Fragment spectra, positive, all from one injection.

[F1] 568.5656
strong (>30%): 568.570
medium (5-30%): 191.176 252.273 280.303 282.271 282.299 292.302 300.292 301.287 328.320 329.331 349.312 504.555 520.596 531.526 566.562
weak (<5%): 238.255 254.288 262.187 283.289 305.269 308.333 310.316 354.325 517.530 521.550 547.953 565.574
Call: Neutral losses: CH2O2 + H2O to 504.555. Ion formula probably C36H74NO3+. A better scan would help confirm this. Estimated probability 0.77. It comes off at 14.1 min.

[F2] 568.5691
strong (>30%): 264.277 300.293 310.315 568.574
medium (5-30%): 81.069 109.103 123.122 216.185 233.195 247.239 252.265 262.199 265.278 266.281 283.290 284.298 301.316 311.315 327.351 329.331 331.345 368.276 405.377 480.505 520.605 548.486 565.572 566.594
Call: Composition C36H74NO3+; not identified further. A better scan would help confirm this. It comes off at 13.9 min.

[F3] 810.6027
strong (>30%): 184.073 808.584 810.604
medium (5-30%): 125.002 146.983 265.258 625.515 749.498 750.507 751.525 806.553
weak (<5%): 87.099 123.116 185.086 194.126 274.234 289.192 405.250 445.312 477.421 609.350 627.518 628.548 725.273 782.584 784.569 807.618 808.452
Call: Ion C46H85NO8P+, likely [M+H]+ of C46H84NO8P; structure open. Class: Glycerophospholipids. Estimated probability 0.86. It comes off at 14.2 min.

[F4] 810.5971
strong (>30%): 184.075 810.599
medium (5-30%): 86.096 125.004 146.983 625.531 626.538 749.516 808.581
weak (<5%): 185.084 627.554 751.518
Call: Ion C46H85NO8P+, likely [M+H]+ of C46H84NO8P; structure open. A better scan would help confirm this. Estimated probability 0.77. It comes off at 14.2 min.

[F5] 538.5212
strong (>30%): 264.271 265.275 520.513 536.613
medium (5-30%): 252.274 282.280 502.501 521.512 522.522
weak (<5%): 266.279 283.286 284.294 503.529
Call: Neutral losses: H2O to 520.513. A weak lead: Cer 34:1;O2, C34H67NO3, [M+H]+. Estimated probability 0.58. It comes off at 13.8 min.

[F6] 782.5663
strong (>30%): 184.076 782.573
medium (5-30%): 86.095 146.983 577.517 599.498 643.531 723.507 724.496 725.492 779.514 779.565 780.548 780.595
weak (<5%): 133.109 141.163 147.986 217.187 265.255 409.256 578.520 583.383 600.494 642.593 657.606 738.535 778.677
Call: Main product ions: 724.496 C38H72NNaO8P+, 86.095 C5H12N+. Ion formula probably C42H82NNaO8P+. Estimated probability 0.68. It comes off at 14.3 min.

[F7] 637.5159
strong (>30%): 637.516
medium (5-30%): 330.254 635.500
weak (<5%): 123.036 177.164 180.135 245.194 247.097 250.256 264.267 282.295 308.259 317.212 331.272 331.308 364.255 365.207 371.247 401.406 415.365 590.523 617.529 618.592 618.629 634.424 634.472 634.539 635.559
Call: Ion formula probably C40H70NaO4+. This ion alone may not settle the call. It comes off at 14.1 min.

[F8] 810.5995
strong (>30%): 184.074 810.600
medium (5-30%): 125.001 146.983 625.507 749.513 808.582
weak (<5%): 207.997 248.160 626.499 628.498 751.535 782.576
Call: Ion C46H85NO8P+, likely [M+H]+ of C46H84NO8P; structure open. Estimated probability 0.89. It comes off at 14.1 min.

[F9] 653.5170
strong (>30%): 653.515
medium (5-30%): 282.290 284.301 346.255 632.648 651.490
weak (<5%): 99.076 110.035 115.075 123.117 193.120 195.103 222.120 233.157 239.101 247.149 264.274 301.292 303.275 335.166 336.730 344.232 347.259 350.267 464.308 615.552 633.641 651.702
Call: Ion formula probably C40H70NaO5+. This ion alone may not settle the call. It comes off at 13.9 min.

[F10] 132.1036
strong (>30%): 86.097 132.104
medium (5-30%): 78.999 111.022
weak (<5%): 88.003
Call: Tentatively Leucine, CC(C)CC(N)C(=O)O or a related isomer (C6H13NO2, [M+H]+). A better scan would help confirm this. Estimated probability 0.53. It comes off at 13.8 min.
Chance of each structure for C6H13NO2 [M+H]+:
- Leucine, CC(C)CC(N)C(=O)O, p=53%
- Isoleucine, CCC(C)C(N)C(=O)O, p=4%
- not listed, p=43%

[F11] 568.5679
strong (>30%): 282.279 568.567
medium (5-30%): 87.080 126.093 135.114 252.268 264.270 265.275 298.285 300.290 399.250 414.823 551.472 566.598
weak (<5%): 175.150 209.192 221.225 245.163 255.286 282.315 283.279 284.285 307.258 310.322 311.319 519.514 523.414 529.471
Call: A weak lead: Cer 36:0;O2, C36H73NO3, [M+H]+. A better scan would help confirm this. Estimated probability 0.67. It comes off at 13.9 min.

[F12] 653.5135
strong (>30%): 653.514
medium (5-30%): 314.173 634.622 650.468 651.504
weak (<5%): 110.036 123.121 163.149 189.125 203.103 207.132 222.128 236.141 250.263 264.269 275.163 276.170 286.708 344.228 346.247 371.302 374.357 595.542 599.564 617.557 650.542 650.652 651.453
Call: Ion formula probably C40H70NaO5+. This ion alone may not settle the call. It comes off at 13.9 min.

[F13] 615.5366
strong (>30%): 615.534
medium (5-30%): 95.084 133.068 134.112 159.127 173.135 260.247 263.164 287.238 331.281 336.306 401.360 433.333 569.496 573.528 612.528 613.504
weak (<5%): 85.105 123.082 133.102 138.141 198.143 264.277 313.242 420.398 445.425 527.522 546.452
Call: Neutral losses: C2H2O to 573.528, C2H6O to 569.496. Ion formula probably C40H71O4+. A better scan would help confirm this. It comes off at 14.3 min.

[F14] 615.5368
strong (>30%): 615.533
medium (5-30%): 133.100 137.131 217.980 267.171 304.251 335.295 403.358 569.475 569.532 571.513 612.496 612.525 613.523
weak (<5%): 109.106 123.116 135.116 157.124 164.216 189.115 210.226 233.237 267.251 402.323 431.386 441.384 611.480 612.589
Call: Neutral losses: CH2O2 to 569.532. Ion formula probably C40H71O4+. A better scan would help confirm this. It comes off at 14.2 min.

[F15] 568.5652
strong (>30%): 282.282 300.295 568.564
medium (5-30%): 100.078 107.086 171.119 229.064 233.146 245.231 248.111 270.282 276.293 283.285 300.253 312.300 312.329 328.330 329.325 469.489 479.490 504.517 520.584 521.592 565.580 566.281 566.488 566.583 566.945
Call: Ion formula probably C36H74NO3+. A better scan would help confirm this. Estimated probability 0.76. It comes off at 14.1 min.

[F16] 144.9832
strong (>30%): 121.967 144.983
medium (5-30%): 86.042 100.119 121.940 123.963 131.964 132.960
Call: Ion formula probably C5H2N2NaS+. A better scan would help confirm this. Much of the strong signal is not assigned to this ion. It comes off at 14.0 min.

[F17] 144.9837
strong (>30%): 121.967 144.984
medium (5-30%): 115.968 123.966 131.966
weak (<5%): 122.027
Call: Ion formula probably C5H2N2NaS+. This spectrum alone may not be enough to confirm it. Much of the strong signal is not assigned to this ion. It comes off at 14.0 min.

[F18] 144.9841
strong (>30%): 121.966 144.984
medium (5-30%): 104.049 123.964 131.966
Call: Ion formula probably C5H2N2NaS+. A better scan would help confirm this. Much of the strong signal is not assigned to this ion. It comes off at 14.0 min.

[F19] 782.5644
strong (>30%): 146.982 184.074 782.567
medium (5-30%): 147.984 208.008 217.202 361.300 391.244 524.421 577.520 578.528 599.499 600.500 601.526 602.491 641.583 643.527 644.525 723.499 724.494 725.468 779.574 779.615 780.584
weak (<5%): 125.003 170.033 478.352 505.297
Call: Neutral losses: C3H9N to 723.499. Main product ions: 724.494 C38H72NNaO8P+, 723.499 C39H73NaO8P+, 146.982 C2H5NaO4P+. Ion formula probably C42H82NNaO8P+. Class: Glycerophospholipids. Estimated probability 0.89. It comes off at 14.3 min.

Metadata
Organism or sample type: Mus musculus
Acquired on: maXis
Preparation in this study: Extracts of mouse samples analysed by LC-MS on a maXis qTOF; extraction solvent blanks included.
Sample: model: MUP-uPA; genotype: Cd8a knockout
Study: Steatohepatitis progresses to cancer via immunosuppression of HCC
